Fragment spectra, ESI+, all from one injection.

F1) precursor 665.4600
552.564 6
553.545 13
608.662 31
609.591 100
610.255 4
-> Ion formula probably C42H64O4P+. The selected precursor is its M+2 isotope peak. Elutes at 60.3 min.

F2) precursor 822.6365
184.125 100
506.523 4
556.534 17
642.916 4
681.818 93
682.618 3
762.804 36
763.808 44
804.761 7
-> Ion formula probably C48H89NO7P+. This scan alone may not settle the call. Much of the strong signal is not assigned to this ion. Elutes at 60.3 min.

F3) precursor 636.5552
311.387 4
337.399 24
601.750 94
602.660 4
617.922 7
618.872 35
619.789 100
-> The ion is C39H74NO5+. This scan alone may not settle the call. Much of the strong signal is not assigned to this ion. Elutes at 60.4 min.

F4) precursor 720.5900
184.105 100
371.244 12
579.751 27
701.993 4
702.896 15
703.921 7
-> Ion formula probably C40H83NO7P+. This scan alone may not settle the call. Much of the strong signal is not assigned to this ion. Elutes at 60.4 min.

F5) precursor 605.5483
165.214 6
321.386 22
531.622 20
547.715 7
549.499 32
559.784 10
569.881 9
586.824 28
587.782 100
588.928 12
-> The ion is C39H73O4+. This scan alone may not settle the call. Elutes at 60.4 min.

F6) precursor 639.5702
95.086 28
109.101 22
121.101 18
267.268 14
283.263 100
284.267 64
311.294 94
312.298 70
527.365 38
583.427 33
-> Likely inorganic or metal-containing ion. This scan alone may not settle the call. (p = 0.74). Elutes at 60.4 min.

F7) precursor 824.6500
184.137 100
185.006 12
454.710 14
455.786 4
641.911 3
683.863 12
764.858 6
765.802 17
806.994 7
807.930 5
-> Ion formula probably C48H91NO7P+. This scan alone may not settle the call. (p = 0.73). Elutes at 60.4 min.

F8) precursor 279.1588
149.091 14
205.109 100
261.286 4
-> The ion is C16H23O4+. This scan alone may not settle the call. Much of the strong signal is not assigned to this ion. Elutes at 60.5 min.

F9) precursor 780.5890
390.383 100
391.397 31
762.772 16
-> Ion formula probably C45H83NO7P+. Elutes at 60.5 min.

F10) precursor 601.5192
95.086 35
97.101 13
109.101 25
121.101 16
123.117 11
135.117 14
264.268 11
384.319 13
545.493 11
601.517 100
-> Likely formula C39H70O5 ([M+H-H2O]+, ion C39H69O4+). (p = 0.82). Elutes at 60.5 min.
Peaks:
  95.086 = C7H11+
  97.101 = C7H13+
  109.101 = C8H13+
  121.101 = C9H13+
  123.117 = C9H15+
  135.117 = C10H15+
  545.493 = C36H65O3+ loss of C3H4O
  601.517 = precursor

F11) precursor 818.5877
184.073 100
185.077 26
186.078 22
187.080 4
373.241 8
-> Tentatively the lipid PC 36:2;O2 (C44H84NO10P, [M+H]+). This spectrum alone may not be enough to confirm it. (p = 0.56). Elutes at 60.6 min.
Peaks:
  184.073 = C5H15NO4P+

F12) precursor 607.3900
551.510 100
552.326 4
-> Ion formula probably C38H56O4P+. This scan alone may not settle the call. Elutes at 60.7 min.

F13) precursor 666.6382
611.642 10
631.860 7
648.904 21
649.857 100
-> Ion formula probably C42H84NO4+. Much of the strong signal is not assigned to this ion. Elutes at 60.7 min.

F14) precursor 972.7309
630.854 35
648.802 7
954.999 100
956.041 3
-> The ion is C54H102NO13+. This scan alone may not settle the call. Much of the strong signal is not assigned to this ion. Elutes at 60.7 min.

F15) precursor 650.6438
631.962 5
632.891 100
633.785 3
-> Ion formula probably C42H84NO3+. Much of the strong signal is not assigned to this ion. Elutes at 60.7 min.

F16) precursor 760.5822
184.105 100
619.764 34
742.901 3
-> Ion formula probably C42H83NO8P+. This scan alone may not settle the call. Much of the strong signal is not assigned to this ion. Elutes at 60.8 min.

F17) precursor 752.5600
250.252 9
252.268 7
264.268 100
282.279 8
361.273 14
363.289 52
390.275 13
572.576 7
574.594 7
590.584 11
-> Ion formula probably C43H79NO7P+. (p = 0.51). Elutes at 60.8 min.
Peaks:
  250.252 = C17H32N+
  252.268 = C17H34N+
  264.268 = C18H34N+
  282.279 = C18H36NO+
  361.273 = C23H37O3+
  363.289 = C23H39O3+
  390.275 = C20H41NO4P+
  572.576 = C39H74NO+
  574.594 = C39H76NO+
  590.584 = C39H76NO2+

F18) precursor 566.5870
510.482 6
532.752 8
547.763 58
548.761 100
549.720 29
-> Ion formula probably C37H76NO2+. Elutes at 60.8 min.

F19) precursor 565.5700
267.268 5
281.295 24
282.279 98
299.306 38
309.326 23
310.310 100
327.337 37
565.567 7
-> [M+H]+ of C36H72N2O2; probably N-[2-(hexadecanoylamino)ethyl]octadecanamide, CCCCCCCCCCCCCCCCCC(=O)NCCNC(=O)CCCCCCCCCCCCCCC or a near isomer. Class: Fatty Acyls. (p = 0.73). Elutes at 60.9 min.
Peaks:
  267.268 = C18H35O+
  281.295 = C18H37N2+
  282.279 = C18H36NO+
  299.306 = C18H39N2O+
  309.326 = C20H41N2+
  310.310 = C20H40NO+
  327.337 = C20H43N2O+
  565.567 = precursor
Structure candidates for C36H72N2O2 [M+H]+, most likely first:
  N-[2-(hexadecanoylamino)ethyl]octadecanamide, CCCCCCCCCCCCCCCCCC(=O)NCCNC(=O)CCCCCCCCCCCCCCC (73%)
  none of these (27%)

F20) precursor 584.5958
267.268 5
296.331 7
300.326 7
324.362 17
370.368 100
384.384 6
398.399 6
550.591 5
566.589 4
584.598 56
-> Ion formula probably C37H78NO3+. (p = 0.77). Elutes at 60.9 min.
Peaks:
  267.268 = C18H35O+
  296.331 = C20H42N+
  300.326 = C19H42NO+
  324.362 = C22H46N+
  370.368 = C23H48NO2+
  384.384 = C24H50NO2+
  398.399 = C25H52NO2+
  584.598 = precursor

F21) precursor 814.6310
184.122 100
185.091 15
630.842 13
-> Ion formula probably C46H89NO8P+. This scan alone may not settle the call. Much of the strong signal is not assigned to this ion. Elutes at 61.0 min.

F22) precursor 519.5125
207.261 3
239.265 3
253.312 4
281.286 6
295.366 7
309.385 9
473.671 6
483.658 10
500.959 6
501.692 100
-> Ion formula probably C35H67O2+. This scan alone may not settle the call. Much of the strong signal is not assigned to this ion. Elutes at 61.0 min.

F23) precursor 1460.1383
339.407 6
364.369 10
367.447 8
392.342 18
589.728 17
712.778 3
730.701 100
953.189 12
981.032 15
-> Ion formula probably C82H161N2O14P2+. This ion alone may not settle the call. Much of the strong signal is not assigned to this ion. Elutes at 61.1 min.

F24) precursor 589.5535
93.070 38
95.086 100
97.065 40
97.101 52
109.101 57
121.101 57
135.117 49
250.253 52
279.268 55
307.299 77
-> Likely formula C39H72O3 ([M+H]+, ion C39H73O3+). (p = 0.87). Elutes at 61.1 min.
Peaks:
  93.070 = C7H9+
  95.086 = C7H11+
  97.065 = C6H9O+
  97.101 = C7H13+
  109.101 = C8H13+
  121.101 = C9H13+
  135.117 = C10H15+
  279.268 = C19H35O+
  307.299 = C21H39O+

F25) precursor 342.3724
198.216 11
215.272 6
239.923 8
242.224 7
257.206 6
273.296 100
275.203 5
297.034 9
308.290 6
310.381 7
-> The ion is C22H48NO+. This scan alone may not settle the call. Much of the strong signal is not assigned to this ion. Elutes at 61.1 min.

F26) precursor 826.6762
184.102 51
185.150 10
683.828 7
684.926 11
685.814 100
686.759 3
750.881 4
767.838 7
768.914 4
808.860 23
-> Ion formula probably C48H92NO9+. Much of the strong signal is not assigned to this ion. Elutes at 61.2 min.

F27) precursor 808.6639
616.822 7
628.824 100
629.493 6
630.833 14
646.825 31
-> The ion is C48H90NO8+. This scan alone may not settle the call. Much of the strong signal is not assigned to this ion. Elutes at 61.2 min.

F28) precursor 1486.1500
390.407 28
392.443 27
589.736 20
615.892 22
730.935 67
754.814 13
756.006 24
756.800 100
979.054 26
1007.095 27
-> Ion formula probably C82H164N2NaO14P2+. This ion alone may not settle the call. Much of the strong signal is not assigned to this ion. Elutes at 61.2 min.

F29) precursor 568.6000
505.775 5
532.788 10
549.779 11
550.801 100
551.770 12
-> Ion formula probably C37H78NO2+. This scan alone may not settle the call. Elutes at 61.2 min.

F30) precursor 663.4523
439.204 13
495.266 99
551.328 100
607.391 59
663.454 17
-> [M+H]+ of C42H63O4P, probably Tris(2,4-di-tert-butylphenyl)phosphate, CC(C)(C)c1ccc(OP(=O)(Oc2ccc(C(C)(C)C)cc2C(C)(C)C)Oc2ccc(C(C)(C)C)cc2C(C)(C)C)c(C(C)(C)C)c1. Class: Organic phosphoric acids and derivatives. (p = 0.80). Elutes at 61.3 min.
Peaks:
  439.204 = C26H32O4P+
  495.266 = C30H40O4P+
  551.328 = C34H48O4P+
  607.391 = C38H56O4P+ loss of C4H8
  663.454 = precursor
Structure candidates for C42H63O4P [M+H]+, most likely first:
  Tris(2,4-di-tert-butylphenyl)phosphate, CC(C)(C)c1ccc(OP(=O)(Oc2ccc(C(C)(C)C)cc2C(C)(C)C)Oc2ccc(C(C)(C)C)cc2C(C)(C)C)c(C(C)(C)C)c1 (80%)
  tris(3,5-ditert-butylphenyl) phosphate, CC(C)(C)c1cc(OP(=O)(Oc2cc(C(C)(C)C)cc(C(C)(C)C)c2)Oc2cc(C(C)(C)C)cc(C(C)(C)C)c2)cc(C(C)(C)C)c1 (4%)
  none of these (16%)

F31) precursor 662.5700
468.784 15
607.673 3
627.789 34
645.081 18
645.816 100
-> The ion is C41H76NO5+. This scan alone may not settle the call. Much of the strong signal is not assigned to this ion. Elutes at 61.4 min.

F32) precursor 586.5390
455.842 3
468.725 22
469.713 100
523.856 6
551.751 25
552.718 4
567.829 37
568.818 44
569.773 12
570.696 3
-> Ion formula probably C35H72NO5+. This scan alone may not settle the call. Much of the strong signal is not assigned to this ion. Elutes at 61.5 min.

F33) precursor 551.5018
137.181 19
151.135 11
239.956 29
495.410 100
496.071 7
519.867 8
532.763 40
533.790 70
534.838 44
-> The ion is C35H67O4+. This scan alone may not settle the call. Elutes at 61.6 min.

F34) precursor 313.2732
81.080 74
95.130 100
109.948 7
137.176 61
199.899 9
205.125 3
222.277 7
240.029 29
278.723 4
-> The ion is C19H37O3+. This scan alone may not settle the call. Much of the strong signal is not assigned to this ion. Elutes at 61.6 min.

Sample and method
Organism: Homo sapiens
Acquired on: LTQ Orbitrap Velos
Material: primary human airway epithelial cells
Treatment: icMERS-CoV infection
Method: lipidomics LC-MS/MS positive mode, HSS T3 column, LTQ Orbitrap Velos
Time: 24 h
Title: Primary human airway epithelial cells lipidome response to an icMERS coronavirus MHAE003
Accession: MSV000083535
